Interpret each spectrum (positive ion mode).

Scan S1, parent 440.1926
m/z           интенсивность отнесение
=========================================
113.129       0.033
117.092       0.032
140.998       0.039
144.100       0.041
145.026       0.089
146.031       0.032
147.116       0.034
149.064       0.061
169.136       0.054
174.053       0.032
177.018       0.062         C9H5O4+
177.053       1.000         C10H9O3+
178.061       0.063
185.138       0.037
235.076       0.041         C16H11O2+
268.081       0.041         C12H14NO6+
275.173       0.033
279.041       0.037
283.047       0.033
291.041       0.033
291.144       0.064         C13H23O7+
297.106       0.034
300.157       0.034
307.098       0.053         C19H15O4+
308.067       0.076
312.983       0.041
316.961       0.034
325.118       0.039
326.101       0.057         C18H16NO5+
349.139       0.041
401.023       0.033
401.262       0.051
414.212       0.042
417.081       0.033
421.516       0.033
440.191       0.039         C21H30NO9+ (precursor)
Annotation: Ion formula probably C21H30NO9+. This scan alone may not settle the call. (p = 0.73). Observed at 246 s.

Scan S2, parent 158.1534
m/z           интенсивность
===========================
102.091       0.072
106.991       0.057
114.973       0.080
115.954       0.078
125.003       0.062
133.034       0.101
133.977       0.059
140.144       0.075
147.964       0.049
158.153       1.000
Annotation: Ion formula probably C9H20NO+. This scan alone may not settle the call. Observed at 250 s.

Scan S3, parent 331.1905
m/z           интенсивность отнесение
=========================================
95.086        0.019
105.033       0.019
115.053       0.023
145.047       0.017
149.059       1.000         C9H9O2+
150.063       0.097
151.060       0.017
157.023       0.020
167.085       0.025
173.130       0.014
175.112       0.016
197.007       0.017
203.080       0.040
203.108       0.128         C13H15O2+
204.104       0.033
210.083       0.025
215.103       0.019
217.044       0.017
229.952       0.016
243.122       0.014
248.851       0.020
263.004       0.017
263.057       0.030
266.918       0.017
274.152       0.020
278.126       0.017
280.093       0.017
283.914       0.026
285.184       0.017
287.152       0.016
289.060       0.021
308.165       0.025
316.118       0.019
327.801       0.017
329.201       0.038
331.192       0.205         C20H27O4+ (precursor)
Annotation: Likely formula C20H26O4 ([M+H]+, ion C20H27O4+). (p = 0.77). Observed at 252 s.

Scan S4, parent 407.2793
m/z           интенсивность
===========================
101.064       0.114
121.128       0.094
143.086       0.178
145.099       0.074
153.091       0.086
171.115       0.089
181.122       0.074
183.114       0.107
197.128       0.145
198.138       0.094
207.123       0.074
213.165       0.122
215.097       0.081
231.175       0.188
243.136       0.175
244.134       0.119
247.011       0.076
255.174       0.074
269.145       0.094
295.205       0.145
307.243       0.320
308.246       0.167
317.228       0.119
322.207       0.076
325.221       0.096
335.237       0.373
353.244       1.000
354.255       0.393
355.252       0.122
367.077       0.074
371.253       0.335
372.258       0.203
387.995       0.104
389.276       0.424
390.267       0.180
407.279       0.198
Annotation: Composition C24H39O5+; not identified further. Observed at 255 s.

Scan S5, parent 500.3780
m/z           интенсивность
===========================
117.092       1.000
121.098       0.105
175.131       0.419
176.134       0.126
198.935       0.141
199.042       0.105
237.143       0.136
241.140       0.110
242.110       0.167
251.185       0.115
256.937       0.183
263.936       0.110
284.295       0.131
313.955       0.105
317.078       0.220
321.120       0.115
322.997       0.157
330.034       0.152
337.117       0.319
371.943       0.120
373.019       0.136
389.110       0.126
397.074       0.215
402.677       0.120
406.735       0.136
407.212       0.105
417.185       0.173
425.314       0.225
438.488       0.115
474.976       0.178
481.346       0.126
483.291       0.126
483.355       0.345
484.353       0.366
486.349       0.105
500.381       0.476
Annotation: Ion formula probably C24H54NO9+. Much of the strong signal is not assigned to this ion. Observed at 255 s.

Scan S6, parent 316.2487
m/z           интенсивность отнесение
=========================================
85.026        0.014
95.044        0.010
105.035       0.115         C7H5O+
149.021       0.019
149.059       1.000         C9H9O2+
149.093       0.013
150.062       0.177
163.111       0.021
176.940       0.011
187.076       0.010
217.048       0.011
296.974       0.012
297.287       0.016
316.246       0.028         C17H34NO4+ (precursor)
Annotation: Ion formula probably C17H34NO4+. (p = 0.69). Observed at 260 s.

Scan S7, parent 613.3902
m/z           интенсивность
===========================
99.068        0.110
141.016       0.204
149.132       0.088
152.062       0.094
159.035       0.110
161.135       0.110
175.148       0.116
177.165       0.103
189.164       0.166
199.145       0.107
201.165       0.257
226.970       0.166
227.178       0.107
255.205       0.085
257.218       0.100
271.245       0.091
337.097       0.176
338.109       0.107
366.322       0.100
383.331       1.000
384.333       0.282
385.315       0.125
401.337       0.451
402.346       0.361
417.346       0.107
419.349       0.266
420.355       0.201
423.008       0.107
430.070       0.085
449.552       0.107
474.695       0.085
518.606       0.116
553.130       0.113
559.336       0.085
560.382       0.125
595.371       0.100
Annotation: Ion formula probably C33H57O10+. This scan alone may not settle the call. Observed at 275 s.

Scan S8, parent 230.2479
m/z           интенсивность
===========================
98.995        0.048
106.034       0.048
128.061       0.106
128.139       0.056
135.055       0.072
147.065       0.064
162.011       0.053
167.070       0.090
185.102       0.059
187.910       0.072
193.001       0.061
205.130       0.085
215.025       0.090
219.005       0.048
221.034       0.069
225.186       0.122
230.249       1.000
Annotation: Ion formula probably C14H32NO+. Observed at 277 s.

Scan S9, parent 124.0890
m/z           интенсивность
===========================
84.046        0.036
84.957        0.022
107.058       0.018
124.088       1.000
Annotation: Likely formula C6H9N3 ([M+H]+, ion C6H10N3+). Observed at 279 s.

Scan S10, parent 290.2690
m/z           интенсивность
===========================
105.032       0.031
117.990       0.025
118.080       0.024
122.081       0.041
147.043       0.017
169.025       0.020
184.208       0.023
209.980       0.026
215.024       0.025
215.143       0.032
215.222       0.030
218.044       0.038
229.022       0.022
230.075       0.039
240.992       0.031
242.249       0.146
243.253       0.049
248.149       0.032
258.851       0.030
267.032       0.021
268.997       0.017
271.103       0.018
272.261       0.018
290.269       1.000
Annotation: Likely formula C16H35NO3 ([M+H]+, ion C16H36NO3+). Observed at 280 s.

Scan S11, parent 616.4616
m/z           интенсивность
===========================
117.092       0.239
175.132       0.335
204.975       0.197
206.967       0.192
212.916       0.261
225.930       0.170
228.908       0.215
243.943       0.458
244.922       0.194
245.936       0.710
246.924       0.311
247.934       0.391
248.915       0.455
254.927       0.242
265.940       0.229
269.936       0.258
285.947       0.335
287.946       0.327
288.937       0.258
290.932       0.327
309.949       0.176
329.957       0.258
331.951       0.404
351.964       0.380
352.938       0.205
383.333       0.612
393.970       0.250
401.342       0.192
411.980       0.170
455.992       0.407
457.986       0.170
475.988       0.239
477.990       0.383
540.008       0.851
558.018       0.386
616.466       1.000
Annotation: Composition C30H66NO11+; not identified further. This scan alone may not settle the call. Much of the strong signal is not assigned to this ion. Observed at 290 s.

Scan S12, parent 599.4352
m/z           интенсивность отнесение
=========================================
100.080       0.053
115.076       0.149         C6H11O2+
117.091       1.000         C6H13O2+
118.096       0.084
120.081       0.061
159.013       0.061         C2H7O8+
159.135       0.055
163.149       0.067         C12H19+
173.028       0.063
173.112       0.071
175.135       0.971
176.130       0.067
193.140       0.055
233.175       0.361         C12H25O4+
261.120       0.053
291.216       0.160         C15H31O5+
292.217       0.147
337.106       0.061
341.303       0.326
348.931       0.059
349.256       0.143         C18H37O6+
354.882       0.055
367.115       0.055
373.349       0.067
399.075       0.059
405.223       0.057
425.308       0.107         C21H45O8+
426.316       0.061
449.202       0.053
460.980       0.063
479.145       0.059
531.023       0.055
555.305       0.057
570.531       0.053
587.304       0.076
599.433       0.172         C30H63O11+ (precursor)
Annotation: Tentatively PPG (10), CC(O)COC(C)COC(C)COC(C)COC(C)COC(C)COC(C)COC(C)COC(C)COC(C)CO (C30H62O11, [M+H]+). (p = 0.68). Observed at 292 s.
Structure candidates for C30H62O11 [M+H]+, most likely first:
  0.68 PPG (10), CC(O)COC(C)COC(C)COC(C)COC(C)COC(C)COC(C)COC(C)COC(C)COC(C)CO
  0.17 CC(O)COC(C)COC(C)COC(C)COC(C)COCC(C)OCC(C)OCC(C)OCC(C)OCC(C)O
  0.15 none of these

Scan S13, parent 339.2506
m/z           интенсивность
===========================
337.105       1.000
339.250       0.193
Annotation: Ion formula probably C18H36NaO4+. This scan alone may not settle the call. Much of the strong signal is not assigned to this ion. Observed at 294 s.

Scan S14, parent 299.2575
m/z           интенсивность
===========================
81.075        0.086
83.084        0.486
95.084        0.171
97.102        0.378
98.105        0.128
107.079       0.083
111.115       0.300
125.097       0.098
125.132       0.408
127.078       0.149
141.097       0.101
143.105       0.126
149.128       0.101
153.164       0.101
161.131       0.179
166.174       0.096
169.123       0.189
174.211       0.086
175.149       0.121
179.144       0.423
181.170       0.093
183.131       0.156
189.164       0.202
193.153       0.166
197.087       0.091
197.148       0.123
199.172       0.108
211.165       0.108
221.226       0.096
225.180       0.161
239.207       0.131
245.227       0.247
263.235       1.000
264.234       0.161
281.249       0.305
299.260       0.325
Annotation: Composition C18H35O3+; not identified further. Observed at 295 s.

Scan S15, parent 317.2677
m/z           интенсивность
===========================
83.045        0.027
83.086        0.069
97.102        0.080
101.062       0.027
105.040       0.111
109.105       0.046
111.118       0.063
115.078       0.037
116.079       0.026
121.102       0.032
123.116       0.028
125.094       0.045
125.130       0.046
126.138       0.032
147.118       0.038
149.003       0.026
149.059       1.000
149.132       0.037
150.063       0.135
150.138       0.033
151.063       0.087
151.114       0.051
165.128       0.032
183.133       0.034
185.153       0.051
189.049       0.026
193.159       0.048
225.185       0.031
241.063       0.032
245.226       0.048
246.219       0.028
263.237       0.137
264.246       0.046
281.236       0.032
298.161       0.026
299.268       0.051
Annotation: Ion formula probably C18H37O4+. Observed at 296 s.

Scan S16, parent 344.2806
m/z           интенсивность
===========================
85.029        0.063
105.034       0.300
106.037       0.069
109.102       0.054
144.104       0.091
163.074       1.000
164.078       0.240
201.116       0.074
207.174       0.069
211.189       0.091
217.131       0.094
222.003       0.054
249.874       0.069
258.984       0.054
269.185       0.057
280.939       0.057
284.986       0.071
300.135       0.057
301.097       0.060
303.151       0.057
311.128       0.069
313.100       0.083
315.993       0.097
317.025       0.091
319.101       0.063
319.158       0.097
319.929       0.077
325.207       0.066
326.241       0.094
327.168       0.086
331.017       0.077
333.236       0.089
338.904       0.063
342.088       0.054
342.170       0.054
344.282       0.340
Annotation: Ion formula probably C19H38NO4+. Observed at 298 s.

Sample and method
Organism: Homo sapiens
Mass spectrometer: impact
Preparation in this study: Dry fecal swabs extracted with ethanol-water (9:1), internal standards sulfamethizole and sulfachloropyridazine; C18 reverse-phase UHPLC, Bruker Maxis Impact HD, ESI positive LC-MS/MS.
Material: feces
Time: day 12
Method: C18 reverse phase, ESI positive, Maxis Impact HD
Clinical group: healthy
Extract: ethanol-water (9:1)
Data set: Malawi Legume Study
MassIVE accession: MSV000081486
